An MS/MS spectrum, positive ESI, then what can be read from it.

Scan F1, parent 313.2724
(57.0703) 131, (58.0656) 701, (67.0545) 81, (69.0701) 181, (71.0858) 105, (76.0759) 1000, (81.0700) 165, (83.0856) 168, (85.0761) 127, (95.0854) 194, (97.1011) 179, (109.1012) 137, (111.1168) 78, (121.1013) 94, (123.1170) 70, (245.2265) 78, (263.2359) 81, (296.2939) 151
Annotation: Composition C19H37O3+; not identified further. Some main peaks are unassigned, so the spectrum may be mixed. RT 5.6 min.

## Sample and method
Source: Mus musculus
Acquired on: Q Exactive
Method: RPLC positive mode Q Exactive
Time: age 12 weeks
Genotype: Ldlr knockout
Health: healthy
Material: feces
Medium: high-fat diet
Treatment: air (control)
Study: OSA mice LDLR-KO feces (6 weeks; positive mode)
Repository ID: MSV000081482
